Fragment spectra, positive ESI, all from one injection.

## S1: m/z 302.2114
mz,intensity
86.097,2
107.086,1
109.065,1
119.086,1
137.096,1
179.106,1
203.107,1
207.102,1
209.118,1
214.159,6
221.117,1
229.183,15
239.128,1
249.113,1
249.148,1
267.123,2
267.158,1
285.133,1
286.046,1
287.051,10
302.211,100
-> Small ions: 137.096 C9H13O+, 86.097 C5H12N+. Observed at 307 s.

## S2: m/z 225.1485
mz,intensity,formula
81.070,8,C6H9+
83.050,5,C5H7O+
83.086,6,C6H11+
85.029,61,C4H5O2+
93.070,5,C7H9+
95.086,10,C7H11+
99.044,100,C5H7O2+
105.070,8,C8H9+
107.086,38,C8H11+
109.065,31,C7H9O+
109.101,7,C8H13+
113.096,5,C7H13O+
119.086,10,C9H11+
121.101,19,C9H13+
123.081,25,C8H11O+
123.117,51,C9H15+
125.096,12,C8H13O+
133.101,8,C10H13+
137.096,11,C9H13O+
139.112,5,C9H15O+
147.081,7,C10H11O+
147.117,10,C11H15+
149.096,25,C10H13O+
151.075,37,C9H11O2+
151.112,24,C10H15O+
161.096,13,C11H13O+
165.091,12,C10H13O2+
165.128,15,C11H17O+
167.107,41,C10H15O2+
179.107,13,C11H15O2+
183.138,39,C11H19O2+
189.091,21,
189.127,15,C13H17O+
207.102,68,
207.138,64,C13H19O2+
225.148,41,C13H21O3+ (precursor)
-> Likely formula C13H20O3 ([M+H]+, ion C13H21O3+). Observed at 308 s.

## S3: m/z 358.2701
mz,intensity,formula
86.097,100,C5H12N+
147.047,5,
199.181,62,C11H23N2O+
227.175,22,C12H23N2O2+
245.186,8,C12H25N2O3+
-> Likely formula C18H35N3O4 ([M+H]+, ion C18H36N3O4+). Observed at 309 s.
Chance of each structure for C18H35N3O4 [M+H]+: Leu-leu-leu, CC(C)CC(N)C(=O)NC(CC(C)C)C(=O)NC(CC(C)C)C(=O)O 0.15; Ile-Ile-Ile, CCC(C)C(N)C(=O)NC(C(=O)NC(C(=O)O)C(C)CC)C(C)CC 0.04; none of these 0.81

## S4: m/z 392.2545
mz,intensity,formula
86.097,100,C5H12N+
120.081,6,C8H10N+
149.023,5,C8H5O3+
199.181,52,C11H23N2O+
227.175,15,C12H23N2O2+
-> Tentatively Leu-Leu-Phe, CC(C)CC(N)C(=O)NC(CC(C)C)C(=O)NC(Cc1ccccc1)C(=O)O or a related isomer (C21H33N3O4, [M+H]+). Likely class: Polypeptides. Observed at 310 s.
Chance of each structure for C21H33N3O4 [M+H]+: Leu-Leu-Phe, CC(C)CC(N)C(=O)NC(CC(C)C)C(=O)NC(Cc1ccccc1)C(=O)O 0.21; Ile-Leu-Phe, CCC(C)C(N)C(=O)NC(CC(C)C)C(=O)NC(Cc1ccccc1)C(=O)O 0.05; Leu-Ile-Phe, CCC(C)C(NC(=O)C(N)CC(C)C)C(=O)NC(Cc1ccccc1)C(=O)O 0.05; Ile-Ile-Phe, CCC(C)C(N)C(=O)NC(C(=O)NC(Cc1ccccc1)C(=O)O)C(C)CC 0.04; none of these 0.65

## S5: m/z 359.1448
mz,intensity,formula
86.097,100,C5H12N+
87.045,13,C4H7O2+
87.100,31,
91.055,8,C7H7+
93.070,16,C7H9+
95.050,8,C6H7O+
95.086,5,C7H11+
99.045,8,C5H7O2+
100.113,18,C6H14N+
105.070,15,C8H9+
107.086,9,C8H11+
113.060,20,C6H9O2+
119.086,22,C9H11+
120.081,5,C8H10N+
121.101,6,C9H13+
131.086,19,C10H11+
133.101,6,C10H13+
137.096,10,C9H13O+
145.101,10,C11H13+
147.047,6,
147.081,8,C10H11O+
147.117,55,C11H15+
149.096,21,C10H13O+
156.093,5,
171.117,21,C13H15+
189.127,33,C13H17O+
199.181,28,
200.184,37,
225.104,17,
227.176,9,C12H23N2O2+
228.179,15,
246.189,8,
249.125,6,C13H17N2O3+
273.107,8,
342.169,14,
359.145,54,C15H23N2O8+ (precursor)
-> Tentative composition C15H23N2O8+. This spectrum alone may not be enough to confirm it. Observed at 310 s.

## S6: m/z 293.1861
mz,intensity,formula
86.097,100,C5H12N+
120.081,46,C8H10N+
180.102,74,C10H14NO2+
275.128,5,
-> Tentatively COC(=O)C(Cc1ccccc1)NC(=O)C(N)CC(C)C or a related isomer (C16H24N2O3, [M+H]+). Likely class: Carboxylic acids and derivatives. Observed at 312 s.
Chance of each structure for C16H24N2O3 [M+H]+: COC(=O)C(Cc1ccccc1)NC(=O)C(N)CC(C)C 0.68; none of these 0.32

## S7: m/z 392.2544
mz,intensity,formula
86.097,100,C5H12N+
120.081,25,C8H10N+
149.023,5,C8H5O3+
199.181,40,C11H23N2O+
227.175,14,C12H23N2O2+
233.165,13,C14H21N2O+
279.170,9,C15H23N2O3+
-> Tentatively Leu-Ile-Phe, CCC(C)C(NC(=O)C(N)CC(C)C)C(=O)NC(Cc1ccccc1)C(=O)O or a related isomer (C21H33N3O4, [M+H]+). Likely class: Polypeptides. Observed at 319 s.
Chance of each structure for C21H33N3O4 [M+H]+: Leu-Leu-Phe, CC(C)CC(N)C(=O)NC(CC(C)C)C(=O)NC(Cc1ccccc1)C(=O)O 0.14; Ile-Leu-Phe, CCC(C)C(N)C(=O)NC(CC(C)C)C(=O)NC(Cc1ccccc1)C(=O)O 0.05; Ile-Ile-Phe, CCC(C)C(N)C(=O)NC(C(=O)NC(Cc1ccccc1)C(=O)O)C(C)CC 0.04; Leu-Ile-Phe, CCC(C)C(NC(=O)C(N)CC(C)C)C(=O)NC(Cc1ccccc1)C(=O)O 0.03; none of these 0.74

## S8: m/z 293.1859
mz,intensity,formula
86.097,93,C5H12N+
120.081,72,C8H10N+
121.065,11,C8H9O+
138.091,4,C8H12NO+
158.060,4,C10H8NO+
163.075,4,C10H11O2+
180.102,100,C10H14NO2+
275.131,5,
-> Tentatively COC(=O)C(Cc1ccccc1)NC(=O)C(N)CC(C)C or a related isomer (C16H24N2O3, [M+H]+). Likely class: Carboxylic acids and derivatives. Observed at 320 s.
Chance of each structure for C16H24N2O3 [M+H]+: COC(=O)C(Cc1ccccc1)NC(=O)C(N)CC(C)C 0.68; none of these 0.32

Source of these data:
Source given for the study: environmental samples
Mass spectrometer: Q Exactive
This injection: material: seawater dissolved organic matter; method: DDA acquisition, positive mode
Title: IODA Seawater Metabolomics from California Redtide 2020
